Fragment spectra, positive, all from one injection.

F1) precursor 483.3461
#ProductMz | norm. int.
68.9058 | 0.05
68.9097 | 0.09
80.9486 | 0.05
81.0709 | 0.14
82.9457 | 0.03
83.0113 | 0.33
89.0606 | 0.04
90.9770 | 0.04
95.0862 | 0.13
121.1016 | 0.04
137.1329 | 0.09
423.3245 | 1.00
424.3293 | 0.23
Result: Likely formula C29H48O4 ([M+Na]+, ion C29H48NaO4+). RT = 7.5 min.
Annotated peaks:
- 81.0709 C6H9+
- 83.0113 C2H4NaO2+
- 95.0862 C7H11+
- 137.1329 C10H17+
- 423.3245 C27H44NaO2+
Possible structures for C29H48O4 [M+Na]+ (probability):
- CCC1C(OC(C)=O)C2C3CCC(C(C)CCC(=O)OC)C3(C)CCC2C2(C)CCCCC12 0.06
- CC(=O)OC1CCC2(C)C3CCC4(C)C(C(C)CCCC(C)C)CCC4C3CC(=O)C2(O)C1 0.06
- COC(=O)CCCCC(C)C1CCC2C3CCC4CC(OC(C)=O)CCC4(C)C3CCC12C 0.06
- something else 0.82

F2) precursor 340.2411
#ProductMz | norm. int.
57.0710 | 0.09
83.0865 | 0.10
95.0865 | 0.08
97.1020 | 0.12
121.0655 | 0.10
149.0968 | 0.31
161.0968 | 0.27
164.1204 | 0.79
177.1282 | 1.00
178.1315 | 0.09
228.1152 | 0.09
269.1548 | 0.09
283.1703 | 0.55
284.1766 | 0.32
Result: Low-mass fragments fit 149.0968 C10H13O+, 121.0655 C8H9O+, 97.1020 C7H13+, 95.0865 C7H11+, 83.0865 C6H11+. RT = 5.4 min

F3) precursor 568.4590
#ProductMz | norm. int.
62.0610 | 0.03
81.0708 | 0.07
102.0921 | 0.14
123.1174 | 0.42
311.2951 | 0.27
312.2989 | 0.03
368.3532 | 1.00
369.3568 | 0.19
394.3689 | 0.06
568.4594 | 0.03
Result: Likely formula C33H61NO6 ([M+H]+, ion C33H62NO6+). RT = 4.8 min

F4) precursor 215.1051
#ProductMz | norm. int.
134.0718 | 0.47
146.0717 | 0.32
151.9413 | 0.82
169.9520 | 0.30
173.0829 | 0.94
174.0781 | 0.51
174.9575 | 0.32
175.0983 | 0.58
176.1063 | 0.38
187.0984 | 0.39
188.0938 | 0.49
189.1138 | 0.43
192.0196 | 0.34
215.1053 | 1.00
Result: Tentative composition C10H11N6+. This spectrum alone may not be enough to confirm it. RT = 7.5 min.
Annotated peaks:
- 134.0718 C7H8N3+
- 146.0717 C8H8N3+
- 173.0829 C9H9N4+
- 174.0781 C8H8N5+
- 175.0983 C9H11N4+
- 188.0938 C9H10N5+
- 215.1053 precursor

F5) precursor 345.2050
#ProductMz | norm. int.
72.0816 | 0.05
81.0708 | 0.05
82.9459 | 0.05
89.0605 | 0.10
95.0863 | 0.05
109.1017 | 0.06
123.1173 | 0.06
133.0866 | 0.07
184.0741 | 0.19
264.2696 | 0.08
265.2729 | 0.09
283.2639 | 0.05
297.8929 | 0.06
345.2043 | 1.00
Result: Low-mass fragments fit 133.0866 C6H13O3+, 123.1173 C9H15+, 109.1017 C8H13+, 95.0863 C7H11+, 89.0605 C4H9O2+, 81.0708 C6H9+, 72.0816 C4H10N+. RT = 5.0 min

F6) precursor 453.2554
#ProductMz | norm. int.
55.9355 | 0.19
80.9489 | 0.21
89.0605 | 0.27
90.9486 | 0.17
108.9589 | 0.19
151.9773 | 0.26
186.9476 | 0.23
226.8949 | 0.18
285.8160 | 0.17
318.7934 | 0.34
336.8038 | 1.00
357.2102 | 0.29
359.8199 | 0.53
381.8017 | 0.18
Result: Low-mass fragments fit 89.0605 C4H9O2+. RT = 6.7 min

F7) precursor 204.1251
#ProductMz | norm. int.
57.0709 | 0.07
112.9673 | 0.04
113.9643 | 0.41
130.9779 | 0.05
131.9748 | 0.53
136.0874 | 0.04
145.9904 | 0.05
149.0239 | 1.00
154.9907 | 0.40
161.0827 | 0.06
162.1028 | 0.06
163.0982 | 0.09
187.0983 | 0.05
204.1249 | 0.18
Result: Tentative composition C10H14N5+. This spectrum alone may not be enough to confirm it. Much of the strong signal is not assigned to this ion. RT = 6.1 min

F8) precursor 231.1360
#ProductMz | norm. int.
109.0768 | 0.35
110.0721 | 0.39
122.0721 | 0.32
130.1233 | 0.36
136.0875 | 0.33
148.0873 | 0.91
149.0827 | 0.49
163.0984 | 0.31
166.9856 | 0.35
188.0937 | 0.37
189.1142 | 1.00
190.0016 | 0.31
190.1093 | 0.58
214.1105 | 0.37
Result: Losses from the precursor: NH3 to 214.1105. Tentative formulas, best first: C11H15N6+ (score 0.73, explains 82%). Assuming C11H15N6+: assigned ions: 214.1105 C11H12N5+, 190.1093 C9H12N5+, 189.1142 C10H13N4+, 188.0937 C9H10N5+, 163.0984 C8H11N4+, 149.0827 C7H9N4+, 148.0873 C8H10N3+, 136.0875 C7H10N3+, 122.0721 C6H8N3+, 110.0721 C5H8N3+, 109.0768 C6H9N2+. RT = 6.6 min

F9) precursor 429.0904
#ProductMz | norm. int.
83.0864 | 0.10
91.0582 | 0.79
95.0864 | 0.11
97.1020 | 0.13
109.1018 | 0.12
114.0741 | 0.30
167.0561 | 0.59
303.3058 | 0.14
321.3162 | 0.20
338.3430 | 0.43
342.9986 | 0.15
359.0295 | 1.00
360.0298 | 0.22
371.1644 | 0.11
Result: Reads as metal adduct ion. RT = 6.5 min

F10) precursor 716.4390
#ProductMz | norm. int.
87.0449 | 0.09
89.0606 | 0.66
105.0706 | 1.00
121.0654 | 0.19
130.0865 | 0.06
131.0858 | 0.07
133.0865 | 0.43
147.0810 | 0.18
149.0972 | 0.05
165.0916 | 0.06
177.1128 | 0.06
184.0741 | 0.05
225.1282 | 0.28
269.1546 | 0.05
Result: Tentative composition C40H62NO10+. RT = 4.6 min.
Annotated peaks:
- 87.0449 C4H7O2+
- 105.0706 C8H9+
- 121.0654 C8H9O+
- 131.0858 C10H11+
- 147.0810 C10H11O+
- 149.0972 C10H13O+
- 165.0916 C10H13O2+
- 225.1282 C16H17O+
- 269.1546 C18H21O2+

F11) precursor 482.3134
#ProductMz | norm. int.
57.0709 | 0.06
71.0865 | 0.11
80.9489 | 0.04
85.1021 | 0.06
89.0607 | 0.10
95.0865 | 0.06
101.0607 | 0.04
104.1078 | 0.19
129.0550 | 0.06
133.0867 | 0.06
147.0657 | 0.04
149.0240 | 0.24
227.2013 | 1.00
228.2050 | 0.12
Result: Tentative composition C26H44NO7+. RT = 4.9 min.
Annotated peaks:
- 57.0709 C4H9+
- 71.0865 C5H11+
- 85.1021 C6H13+
- 95.0865 C7H11+
- 101.0607 C5H9O2+
- 129.0550 C6H9O3+
- 149.0240 C8H5O3+
- 227.2013 C14H27O2+
Possible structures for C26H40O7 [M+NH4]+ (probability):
- CCCCCCCCCCCC(=O)OCCOCCOCCOC(=O)C(=O)c1ccccc1 0.11
- something else 0.89

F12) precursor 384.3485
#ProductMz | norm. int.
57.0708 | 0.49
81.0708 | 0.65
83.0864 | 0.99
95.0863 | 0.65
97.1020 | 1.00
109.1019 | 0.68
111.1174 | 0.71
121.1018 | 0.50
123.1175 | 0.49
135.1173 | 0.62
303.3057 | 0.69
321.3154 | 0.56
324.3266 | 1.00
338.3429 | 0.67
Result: Likely formula C23H45NO3 ([M+H]+, ion C23H46NO3+). RT = 5.8 min.
Annotated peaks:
- 57.0708 C4H9+
- 81.0708 C6H9+
- 83.0864 C6H11+
- 95.0863 C7H11+
- 97.1020 C7H13+
- 109.1019 C8H13+
- 111.1174 C8H15+
- 121.1018 C9H13+
- 123.1175 C9H15+
- 135.1173 C10H15+
- 303.3057 C22H39+
- 338.3429 C22H44NO+

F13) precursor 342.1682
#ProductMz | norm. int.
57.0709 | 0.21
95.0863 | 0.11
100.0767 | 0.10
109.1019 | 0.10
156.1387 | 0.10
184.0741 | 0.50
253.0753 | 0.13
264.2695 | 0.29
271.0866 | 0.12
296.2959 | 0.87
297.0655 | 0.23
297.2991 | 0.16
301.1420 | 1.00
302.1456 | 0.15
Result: Low-mass fragments fit 109.1019 C8H13+, 100.0767 C5H10NO+, 95.0863 C7H11+. RT = 4.7 min

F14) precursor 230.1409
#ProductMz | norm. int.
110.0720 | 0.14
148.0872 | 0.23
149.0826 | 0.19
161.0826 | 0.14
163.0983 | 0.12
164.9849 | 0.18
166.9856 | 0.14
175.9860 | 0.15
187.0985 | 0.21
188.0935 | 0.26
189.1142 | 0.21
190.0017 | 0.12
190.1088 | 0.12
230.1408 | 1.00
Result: Tentative composition C12H16N5+. RT = 6.6 min.
Annotated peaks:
- 110.0720 C5H8N3+
- 148.0872 C8H10N3+
- 149.0826 C7H9N4+
- 161.0826 C8H9N4+
- 163.0983 C8H11N4+
- 187.0985 C10H11N4+
- 188.0935 C9H10N5+
- 189.1142 C10H13N4+
- 230.1408 precursor

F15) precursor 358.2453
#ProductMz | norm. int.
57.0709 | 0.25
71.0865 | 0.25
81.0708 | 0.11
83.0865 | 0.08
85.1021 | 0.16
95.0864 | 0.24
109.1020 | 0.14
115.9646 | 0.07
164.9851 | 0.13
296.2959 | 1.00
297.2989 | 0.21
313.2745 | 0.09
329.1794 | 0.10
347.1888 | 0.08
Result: Low-mass fragments fit 109.1020 C8H13+, 95.0864 C7H11+, 85.1021 C6H13+, 83.0865 C6H11+, 81.0708 C6H9+, 71.0865 C5H11+. RT = 5.9 min

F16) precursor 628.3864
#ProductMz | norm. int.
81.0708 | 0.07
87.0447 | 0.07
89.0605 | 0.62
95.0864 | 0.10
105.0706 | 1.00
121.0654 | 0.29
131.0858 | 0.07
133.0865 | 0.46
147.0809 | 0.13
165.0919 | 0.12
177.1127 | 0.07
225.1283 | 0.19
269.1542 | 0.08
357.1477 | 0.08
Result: Tentative formulas, best first: C36H54NO8+ (score 0.72, explains 83%). Assuming C36H54NO8+: fragment formulas: 225.1283 C16H17O+, 165.0919 C10H13O2+, 147.0809 C10H11O+, 131.0858 C10H11+, 121.0654 C8H9O+, 105.0706 C8H9+, 95.0864 C7H11+, 87.0447 C4H7O2+, 81.0708 C6H9+. RT = 4.6 min

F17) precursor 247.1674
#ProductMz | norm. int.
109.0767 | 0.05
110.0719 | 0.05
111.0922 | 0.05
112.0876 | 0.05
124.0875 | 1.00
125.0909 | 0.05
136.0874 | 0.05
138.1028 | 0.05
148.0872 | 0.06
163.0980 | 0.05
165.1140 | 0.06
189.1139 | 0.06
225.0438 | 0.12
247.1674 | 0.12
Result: Tentative composition C12H19N6+. RT = 6.4 min.
Annotated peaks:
- 109.0767 C6H9N2+
- 110.0719 C5H8N3+
- 111.0922 C6H11N2+
- 112.0876 C5H10N3+
- 124.0875 C6H10N3+
- 136.0874 C7H10N3+
- 138.1028 C7H12N3+
- 148.0872 C8H10N3+
- 163.0980 C8H11N4+
- 165.1140 C8H13N4+
- 189.1139 C10H13N4+
- 247.1674 precursor

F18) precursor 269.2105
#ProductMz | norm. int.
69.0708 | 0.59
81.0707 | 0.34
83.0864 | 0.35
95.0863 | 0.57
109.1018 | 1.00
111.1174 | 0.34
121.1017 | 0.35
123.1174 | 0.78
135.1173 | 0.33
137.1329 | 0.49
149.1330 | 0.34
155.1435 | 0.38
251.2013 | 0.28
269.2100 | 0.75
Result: Losses from the precursor: H2O to 251.2013. Low-mass fragments fit 149.1330 C11H17+, 137.1329 C10H17+, 135.1173 C10H15+, 123.1174 C9H15+, 121.1017 C9H13+, 111.1174 C8H15+, 109.1018 C8H13+, 95.0863 C7H11+, 83.0864 C6H11+, 81.0707 C6H9+, 69.0708 C5H9+. RT = 4.6 min

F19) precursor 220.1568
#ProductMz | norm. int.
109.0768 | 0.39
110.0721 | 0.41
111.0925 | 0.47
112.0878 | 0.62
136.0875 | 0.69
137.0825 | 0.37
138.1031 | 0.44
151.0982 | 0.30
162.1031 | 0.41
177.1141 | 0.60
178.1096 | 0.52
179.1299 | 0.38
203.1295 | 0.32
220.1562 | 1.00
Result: Tentative composition C11H18N5+. RT = 6.9 min.
Annotated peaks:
- 109.0768 C6H9N2+
- 110.0721 C5H8N3+
- 111.0925 C6H11N2+
- 112.0878 C5H10N3+
- 136.0875 C7H10N3+
- 137.0825 C6H9N4+
- 138.1031 C7H12N3+
- 151.0982 C7H11N4+
- 162.1031 C9H12N3+
- 178.1096 C8H12N5+
- 179.1299 C9H15N4+
- 203.1295 C11H15N4+
- 220.1562 precursor

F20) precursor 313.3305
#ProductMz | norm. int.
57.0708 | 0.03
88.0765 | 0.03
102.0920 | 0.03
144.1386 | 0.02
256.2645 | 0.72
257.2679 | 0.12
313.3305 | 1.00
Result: Tentative composition C20H42NO+. The selected precursor is its M+1 isotope peak. RT = 6.7 min

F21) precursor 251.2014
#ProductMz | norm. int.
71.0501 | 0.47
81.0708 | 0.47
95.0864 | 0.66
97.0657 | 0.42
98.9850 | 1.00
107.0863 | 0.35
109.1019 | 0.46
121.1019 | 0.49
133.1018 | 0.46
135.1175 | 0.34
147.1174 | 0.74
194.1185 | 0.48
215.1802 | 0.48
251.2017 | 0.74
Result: The ion is C16H27O2+. RT = 4.3 min.
Annotated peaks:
- 71.0501 C4H7O+
- 81.0708 C6H9+
- 95.0864 C7H11+
- 97.0657 C6H9O+
- 107.0863 C8H11+
- 109.1019 C8H13+
- 121.1019 C9H13+
- 133.1018 C10H13+
- 135.1175 C10H15+
- 147.1174 C11H15+
- 215.1802 C16H23+
- 251.2017 precursor

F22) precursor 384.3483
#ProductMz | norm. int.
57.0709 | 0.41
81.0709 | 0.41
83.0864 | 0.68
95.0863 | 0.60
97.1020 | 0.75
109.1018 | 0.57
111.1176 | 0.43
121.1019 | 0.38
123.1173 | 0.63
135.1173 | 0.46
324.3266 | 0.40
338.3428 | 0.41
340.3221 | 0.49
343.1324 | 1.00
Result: The ion is C23H46NO3+. RT = 4.4 min.
Annotated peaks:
- 57.0709 C4H9+
- 81.0709 C6H9+
- 83.0864 C6H11+
- 95.0863 C7H11+
- 97.1020 C7H13+
- 109.1018 C8H13+
- 111.1176 C8H15+
- 121.1019 C9H13+
- 123.1173 C9H15+
- 135.1173 C10H15+
- 338.3428 C22H44NO+
- 340.3221 C21H42NO2+

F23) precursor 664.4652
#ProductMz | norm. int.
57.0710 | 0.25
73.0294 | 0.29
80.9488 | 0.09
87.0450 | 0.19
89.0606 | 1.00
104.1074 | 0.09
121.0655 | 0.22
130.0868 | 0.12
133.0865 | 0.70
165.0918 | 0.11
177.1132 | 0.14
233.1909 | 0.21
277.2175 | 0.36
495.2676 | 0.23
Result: Tentatively Oxtoxynol-10, CC(C)(C)CC(C)(C)c1ccc(OCCOCCOCCOCCOCCOCCOCCOCCOCCOCCO)cc1 (C34H62O11, [M+NH4]+). Likely class: Benzene and substituted derivatives. RT = 4.6 min.
Annotated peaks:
- 57.0710 C4H9+
- 73.0294 C3H5O2+
- 87.0450 C4H7O2+
- 89.0606 C4H9O2+
- 121.0655 C8H9O+
- 133.0865 C6H13O3+
- 165.0918 C10H13O2+
- 177.1132 C8H17O4+
- 233.1909 C16H25O+
- 277.2175 C18H29O2+
Possible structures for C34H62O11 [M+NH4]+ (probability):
- Oxtoxynol-10, CC(C)(C)CC(C)(C)c1ccc(OCCOCCOCCOCCOCCOCCOCCOCCOCCOCCO)cc1 0.52
- CCCCCCCCc1ccc(OCCOCCOCCOCCOCCOCCOCCOCCOCCOCCO)cc1 0.08
- something else 0.40

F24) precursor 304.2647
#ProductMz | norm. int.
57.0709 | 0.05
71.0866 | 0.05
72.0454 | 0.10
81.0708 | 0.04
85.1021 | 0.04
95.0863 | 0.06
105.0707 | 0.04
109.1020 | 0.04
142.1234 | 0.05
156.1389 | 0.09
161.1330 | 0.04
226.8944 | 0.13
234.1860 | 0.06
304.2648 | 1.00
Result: Tentative composition C20H34NO+. RT = 5.1 min.
Annotated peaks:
- 57.0709 C4H9+
- 71.0866 C5H11+
- 72.0454 C3H6NO+
- 81.0708 C6H9+
- 85.1021 C6H13+
- 95.0863 C7H11+
- 105.0707 C8H9+
- 109.1020 C8H13+
- 142.1234 C8H16NO+
- 156.1389 C9H18NO+
- 161.1330 C12H17+
- 234.1860 C15H24NO+
- 304.2648 precursor

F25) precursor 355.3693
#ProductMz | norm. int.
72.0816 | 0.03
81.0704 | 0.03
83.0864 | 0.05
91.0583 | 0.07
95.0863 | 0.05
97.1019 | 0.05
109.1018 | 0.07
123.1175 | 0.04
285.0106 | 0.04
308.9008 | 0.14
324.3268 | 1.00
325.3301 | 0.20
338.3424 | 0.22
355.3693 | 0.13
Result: Likely formula C22H46N2O ([M+H]+, ion C22H47N2O+). RT = 4.5 min

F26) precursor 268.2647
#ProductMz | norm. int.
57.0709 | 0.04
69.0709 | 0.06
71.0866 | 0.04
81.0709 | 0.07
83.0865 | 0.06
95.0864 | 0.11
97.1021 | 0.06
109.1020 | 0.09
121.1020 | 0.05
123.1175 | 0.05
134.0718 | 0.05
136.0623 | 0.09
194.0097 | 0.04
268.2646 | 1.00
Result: Tentative composition C17H34NO+. RT = 5.6 min.
Annotated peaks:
- 57.0709 C4H9+
- 69.0709 C5H9+
- 71.0866 C5H11+
- 81.0709 C6H9+
- 83.0865 C6H11+
- 95.0864 C7H11+
- 97.1021 C7H13+
- 109.1020 C8H13+
- 121.1020 C9H13+
- 123.1175 C9H15+
- 268.2646 precursor

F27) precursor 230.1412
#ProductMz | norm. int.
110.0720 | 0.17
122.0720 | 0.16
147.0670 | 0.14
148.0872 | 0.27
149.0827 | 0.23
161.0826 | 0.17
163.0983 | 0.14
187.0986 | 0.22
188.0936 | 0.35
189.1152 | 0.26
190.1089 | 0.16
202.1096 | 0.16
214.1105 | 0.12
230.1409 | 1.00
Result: Tentative composition C12H16N5+. This spectrum alone may not be enough to confirm it. RT = 7.0 min.
Annotated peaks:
- 110.0720 C5H8N3+
- 122.0720 C6H8N3+
- 147.0670 C7H7N4+
- 148.0872 C8H10N3+
- 149.0827 C7H9N4+
- 161.0826 C8H9N4+
- 163.0983 C8H11N4+
- 187.0986 C10H11N4+
- 188.0936 C9H10N5+
- 189.1152 C10H13N4+
- 202.1096 C10H12N5+
- 214.1105 C11H12N5+
- 230.1409 precursor

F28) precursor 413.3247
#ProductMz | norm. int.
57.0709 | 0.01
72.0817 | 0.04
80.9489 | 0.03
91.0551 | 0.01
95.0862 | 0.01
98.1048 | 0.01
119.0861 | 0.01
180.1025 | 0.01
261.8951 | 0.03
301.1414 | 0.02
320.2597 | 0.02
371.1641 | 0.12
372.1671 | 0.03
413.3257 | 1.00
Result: Low-mass fragments fit 119.0861 C9H11+, 95.0862 C7H11+, 91.0551 C7H7+, 72.0817 C4H10N+. RT = 6.1 min

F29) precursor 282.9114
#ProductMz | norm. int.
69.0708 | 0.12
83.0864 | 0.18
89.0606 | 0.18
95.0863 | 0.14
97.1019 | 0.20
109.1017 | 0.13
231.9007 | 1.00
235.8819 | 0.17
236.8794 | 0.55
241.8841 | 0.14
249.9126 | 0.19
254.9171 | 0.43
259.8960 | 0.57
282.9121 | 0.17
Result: Reads as inorganic or metal-containing ion. RT = 6.3 min

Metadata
Species: Mus musculus
MS platform: Q Exactive Plus
This injection: strain: Neuro-2a; material: cells; treatment: untreated control; dose: 0
Data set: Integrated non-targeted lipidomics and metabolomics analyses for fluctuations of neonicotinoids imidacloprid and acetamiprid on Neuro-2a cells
